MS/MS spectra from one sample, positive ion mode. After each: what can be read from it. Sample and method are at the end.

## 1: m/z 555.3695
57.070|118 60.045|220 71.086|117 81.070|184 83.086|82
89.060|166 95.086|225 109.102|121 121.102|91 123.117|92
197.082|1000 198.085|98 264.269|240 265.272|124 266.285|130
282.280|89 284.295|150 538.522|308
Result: Ion formula probably C34H51O6+. This ion alone may not settle the call. Retention time: 5.8 min.
Assigned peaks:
  57.070 C4H9+
  71.086 C5H11+
  81.070 C6H9+
  83.086 C6H11+
  95.086 C7H11+
  109.102 C8H13+
  121.102 C9H13+
  123.117 C9H15+
  197.082 C10H13O4+

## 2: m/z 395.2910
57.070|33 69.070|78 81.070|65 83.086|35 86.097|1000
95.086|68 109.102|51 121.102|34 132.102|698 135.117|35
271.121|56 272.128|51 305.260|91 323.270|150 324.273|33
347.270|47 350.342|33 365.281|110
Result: Ion formula probably C22H39N2O4+. Retention time: 5.8 min.
Assigned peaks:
  69.070 C5H9+
  81.070 C6H9+
  86.097 C5H12N+
  95.086 C7H11+
  109.102 C8H13+
  132.102 C6H14NO2+
  305.260 C19H33N2O+
  323.270 C19H35N2O2+
  347.270 C21H35N2O2+
  365.281 C21H37N2O3+

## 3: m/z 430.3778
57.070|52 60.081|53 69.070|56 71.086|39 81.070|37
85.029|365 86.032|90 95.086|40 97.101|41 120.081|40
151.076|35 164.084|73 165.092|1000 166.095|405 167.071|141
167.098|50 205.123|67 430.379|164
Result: Low-mass fragments fit 85.029 C4H5O2+, 69.070 C5H9+, 60.081 C3H10N+, 57.070 C4H9+. Often a marker: 85.029 (the acylcarnitine marker); isomers are possible. Retention time: 5.9 min.

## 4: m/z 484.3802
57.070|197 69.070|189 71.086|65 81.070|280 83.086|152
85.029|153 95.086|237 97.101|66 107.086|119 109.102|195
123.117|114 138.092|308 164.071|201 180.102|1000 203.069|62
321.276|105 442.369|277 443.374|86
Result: Ion formula probably C31H50NO3+. This ion alone may not settle the call. Retention time: 5.9 min.
Assigned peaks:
  57.070 C4H9+
  69.070 C5H9+
  71.086 C5H11+
  81.070 C6H9+
  83.086 C6H11+
  85.029 C4H5O2+
  95.086 C7H11+
  97.101 C7H13+
  107.086 C8H11+
  109.102 C8H13+
  123.117 C9H15+
  138.092 C8H12NO+
  164.071 C9H10NO2+
  180.102 C10H14NO2+
  442.369 C29H48NO2+

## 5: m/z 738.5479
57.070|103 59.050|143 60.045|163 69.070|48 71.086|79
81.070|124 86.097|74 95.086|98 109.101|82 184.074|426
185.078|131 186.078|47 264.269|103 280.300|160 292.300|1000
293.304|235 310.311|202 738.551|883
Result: Low-mass fragments fit 109.101 C8H13+, 95.086 C7H11+, 86.097 C5H12N+, 81.070 C6H9+, 71.086 C5H11+, 60.045 C2H6NO+, 59.050 C3H7O+, 57.070 C4H9+. Retention time: 6.5 min.

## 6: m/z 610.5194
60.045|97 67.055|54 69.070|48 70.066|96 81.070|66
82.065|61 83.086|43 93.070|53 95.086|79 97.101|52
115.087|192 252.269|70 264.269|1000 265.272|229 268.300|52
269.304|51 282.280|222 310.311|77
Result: Ion formula probably C40H68NO3+. Retention time: 6.6 min.
Assigned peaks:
  60.045 C2H6NO+
  67.055 C5H7+
  69.070 C5H9+
  70.066 C4H8N+
  81.070 C6H9+
  82.065 C5H8N+
  83.086 C6H11+
  93.070 C7H9+
  95.086 C7H11+
  97.101 C7H13+
  252.269 C17H34N+
  264.269 C18H34N+
  268.300 C18H38N+
  282.280 C18H36NO+
  310.311 C20H40NO+

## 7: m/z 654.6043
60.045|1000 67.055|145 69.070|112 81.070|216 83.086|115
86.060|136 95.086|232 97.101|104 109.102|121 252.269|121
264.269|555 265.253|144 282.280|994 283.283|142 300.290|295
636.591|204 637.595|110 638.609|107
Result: A weak lead: Cer 40:1;O4, C40H79NO5, [M+H]+. Retention time: 6.6 min.
Assigned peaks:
  60.045 C2H6NO+
  67.055 C5H7+
  69.070 C5H9+
  81.070 C6H9+
  83.086 C6H11+
  86.060 C4H8NO+
  95.086 C7H11+
  97.101 C7H13+
  109.102 C8H13+
  252.269 C17H34N+
  264.269 C18H34N+
  265.253 C18H33O+
  282.280 C18H36NO+
  300.290 C18H38NO2+

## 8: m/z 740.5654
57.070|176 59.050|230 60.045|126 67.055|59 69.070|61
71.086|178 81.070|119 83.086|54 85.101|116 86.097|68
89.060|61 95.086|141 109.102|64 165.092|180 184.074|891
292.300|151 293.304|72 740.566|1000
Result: Low-mass fragments fit 109.102 C8H13+, 95.086 C7H11+, 89.060 C4H9O2+, 86.097 C5H12N+, 85.101 C6H13+, 83.086 C6H11+, 81.070 C6H9+, 71.086 C5H11+, 69.070 C5H9+, 67.055 C5H7+, 60.045 C2H6NO+, 59.050 C3H7O+, 57.070 C4H9+. Retention time: 6.7 min.

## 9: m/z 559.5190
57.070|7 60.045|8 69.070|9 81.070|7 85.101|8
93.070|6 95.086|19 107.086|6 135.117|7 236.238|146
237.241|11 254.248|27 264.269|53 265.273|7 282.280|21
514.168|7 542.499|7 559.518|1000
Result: Tentatively N-[2-(hexadecanoylamino)ethyl]hexadecanamide, CCCCCCCCCCCCCCCC(=O)NCCNC(=O)CCCCCCCCCCCCCCC or a related isomer (C34H68N2O2, [M+Na]+). Class: Fatty Acyls. This ion alone may not settle the call. Retention time: 6.8 min.
Assigned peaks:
  57.070 C4H9+
  60.045 C2H6NO+
  69.070 C5H9+
  81.070 C6H9+
  85.101 C6H13+
  93.070 C7H9+
  95.086 C7H11+
  135.117 C10H15+
  236.238 C16H30N+
  254.248 C16H32NO+
  264.269 C18H34N+
  282.280 C18H36NO+
  559.518 C34H68N2NaO2+ (precursor)

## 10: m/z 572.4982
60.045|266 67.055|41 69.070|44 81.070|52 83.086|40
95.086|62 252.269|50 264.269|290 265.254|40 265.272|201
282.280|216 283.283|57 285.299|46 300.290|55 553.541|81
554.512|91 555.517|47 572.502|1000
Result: Low-mass fragments fit 95.086 C7H11+, 83.086 C6H11+, 81.070 C6H9+, 69.070 C5H9+, 67.055 C5H7+, 60.045 C2H6NO+. Retention time: 7.2 min.

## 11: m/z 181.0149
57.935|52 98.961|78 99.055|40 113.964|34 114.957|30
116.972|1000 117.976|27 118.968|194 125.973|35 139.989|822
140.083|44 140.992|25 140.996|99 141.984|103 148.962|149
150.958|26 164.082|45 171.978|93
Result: Likely inorganic or metal-containing ion. Retention time: 7.5 min.

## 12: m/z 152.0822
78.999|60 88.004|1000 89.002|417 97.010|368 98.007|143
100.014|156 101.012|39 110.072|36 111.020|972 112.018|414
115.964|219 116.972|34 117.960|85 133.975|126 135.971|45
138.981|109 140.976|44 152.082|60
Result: Ion formula C7H10N3O+; adduct and structure open. This scan alone may not settle the call. Much of the strong signal is not assigned to this ion. Retention time: 7.6 min.

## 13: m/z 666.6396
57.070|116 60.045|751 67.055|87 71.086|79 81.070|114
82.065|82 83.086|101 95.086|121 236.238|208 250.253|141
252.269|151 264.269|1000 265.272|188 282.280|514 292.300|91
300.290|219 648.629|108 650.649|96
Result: C42H84NO4+; most likely C42H83NO4 as [M+H]+. No structure assigned. Retention time: 7.6 min.
Assigned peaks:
  57.070 C4H9+
  60.045 C2H6NO+
  67.055 C5H7+
  71.086 C5H11+
  81.070 C6H9+
  82.065 C5H8N+
  83.086 C6H11+
  95.086 C7H11+
  236.238 C16H30N+
  250.253 C17H32N+
  252.269 C17H34N+
  264.269 C18H34N+
  282.280 C18H36NO+
  292.300 C20H38N+
  300.290 C18H38NO2+
  648.629 C42H82NO3+

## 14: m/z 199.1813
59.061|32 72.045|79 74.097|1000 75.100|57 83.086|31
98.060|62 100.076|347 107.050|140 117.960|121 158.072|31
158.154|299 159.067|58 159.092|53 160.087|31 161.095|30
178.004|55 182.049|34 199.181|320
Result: C11H23N2O+; most likely C11H22N2O as [M+H]+. No structure assigned. Retention time: 7.6 min.
Ranked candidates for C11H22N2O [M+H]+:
  36% 3-cyclohexyl-1,1-diethylurea, CCN(CC)C(=O)NC1CCCCC1
  4% 1,1-diethyl-3-(1-methylcyclopentyl)urea, CCN(CC)C(=O)NC1(C)CCCC1
  60% other
Assigned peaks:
  72.045 C3H6NO+
  74.097 C4H12N+
  98.060 C5H8NO+
  100.076 C5H10NO+
  107.050 C7H7O+
  158.154 C9H20NO+
  199.181 C11H23N2O+ (precursor)

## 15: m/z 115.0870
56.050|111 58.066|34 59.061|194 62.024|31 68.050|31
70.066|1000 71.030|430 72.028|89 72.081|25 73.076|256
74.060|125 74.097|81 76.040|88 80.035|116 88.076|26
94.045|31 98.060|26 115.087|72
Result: C5H11N2O+; most likely C5H10N2O as [M+H]+. No structure assigned. Retention time: 7.7 min.
Assigned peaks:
  56.050 C3H6N+
  59.061 C2H7N2+
  70.066 C4H8N+
  73.076 C3H9N2+
  74.060 C3H8NO+
  115.087 C5H11N2O+ (precursor)

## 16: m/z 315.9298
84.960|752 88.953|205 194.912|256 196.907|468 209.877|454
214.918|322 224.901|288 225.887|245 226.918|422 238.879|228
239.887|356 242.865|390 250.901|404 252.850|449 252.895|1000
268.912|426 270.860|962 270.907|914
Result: Likely inorganic or metal-containing ion. Retention time: 7.8 min.

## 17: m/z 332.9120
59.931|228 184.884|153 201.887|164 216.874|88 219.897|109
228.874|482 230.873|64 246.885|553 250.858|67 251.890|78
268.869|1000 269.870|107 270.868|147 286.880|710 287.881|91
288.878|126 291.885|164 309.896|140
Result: Likely inorganic or metal-containing ion. Retention time: 7.8 min.

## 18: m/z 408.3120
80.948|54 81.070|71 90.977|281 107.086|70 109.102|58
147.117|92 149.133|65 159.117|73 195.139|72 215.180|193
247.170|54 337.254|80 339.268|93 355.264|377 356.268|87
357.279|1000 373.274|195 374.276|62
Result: Ion formula C24H42NO4+; adduct and structure open. Retention time: 8.2 min.

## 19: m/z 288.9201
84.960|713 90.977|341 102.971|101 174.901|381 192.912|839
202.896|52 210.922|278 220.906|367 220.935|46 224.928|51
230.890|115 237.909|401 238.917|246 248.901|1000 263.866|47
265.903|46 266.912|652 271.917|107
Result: Likely inorganic or metal-containing ion. Retention time: 8.2 min.

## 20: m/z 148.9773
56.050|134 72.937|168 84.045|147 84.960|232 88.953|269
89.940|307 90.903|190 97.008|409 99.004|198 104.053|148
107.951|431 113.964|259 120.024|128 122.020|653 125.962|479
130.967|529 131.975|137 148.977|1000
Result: Likely iron adduct ion: FeC2H7NO3+. Retention time: 8.5 min.

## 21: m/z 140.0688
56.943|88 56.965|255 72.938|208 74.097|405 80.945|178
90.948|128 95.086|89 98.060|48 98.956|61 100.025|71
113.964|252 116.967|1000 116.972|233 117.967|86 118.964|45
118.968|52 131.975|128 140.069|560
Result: Unassigned. Retention time: 8.5 min.

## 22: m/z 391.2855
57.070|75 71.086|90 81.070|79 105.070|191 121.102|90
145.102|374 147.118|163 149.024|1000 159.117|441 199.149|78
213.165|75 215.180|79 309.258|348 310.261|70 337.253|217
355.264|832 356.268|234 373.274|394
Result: Likely 12-Ketolithocholic acid, CC(CCC(=O)O)C1CCC2C3CCC4CC(O)CCC4(C)C3CC(=O)C12C or a close isomer (C24H38O4, [M+H]+). Retention time: 8.6 min.
Ranked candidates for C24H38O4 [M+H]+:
  22% 12-Ketolithocholic acid, CC(CCC(=O)O)C1CCC2C3CCC4CC(O)CCC4(C)C3CC(=O)C12C
  12% 3beta-Hydroxy-11-oxo-5beta-cholan-24-oic Acid, CC(CCC(=O)O)C1CCC2C3CCC4CC(O)CCC4(C)C3C(=O)CC12C
  6% 3alpha,7beta-Dihydroxy-5beta-chol-22-en-24-oic Acid, CC(C=CC(=O)O)C1CCC2C3C(O)CC4CC(O)CCC4(C)C3CCC12C
  5% 7beta-Hydroxy-12-oxo-5beta-cholan-24-oic Acid, CC(CCC(=O)O)C1CCC2C3C(O)CC4CCCCC4(C)C3CC(=O)C12C
  55% other
Assigned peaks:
  57.070 C4H9+
  71.086 C5H11+
  81.070 C6H9+
  105.070 C8H9+
  121.102 C9H13+
  145.102 C11H13+
  147.118 C11H15+
  149.024 C8H5O3+
  159.117 C12H15+
  199.149 C15H19+
  213.165 C16H21+
  215.180 C16H23+
  309.258 C23H33+
  337.253 C24H33O+
  355.264 C24H35O2+
  373.274 C24H37O3+

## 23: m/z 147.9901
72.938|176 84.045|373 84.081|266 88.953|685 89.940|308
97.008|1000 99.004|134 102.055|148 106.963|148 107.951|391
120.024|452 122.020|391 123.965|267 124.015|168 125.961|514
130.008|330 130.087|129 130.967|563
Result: No annotation. Retention time: 8.7 min.

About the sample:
Source: Mus musculus
Instrument: Q Exactive
Study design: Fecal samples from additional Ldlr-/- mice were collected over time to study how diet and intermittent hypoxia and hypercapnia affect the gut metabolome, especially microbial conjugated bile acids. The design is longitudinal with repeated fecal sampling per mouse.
Material: feces
Project: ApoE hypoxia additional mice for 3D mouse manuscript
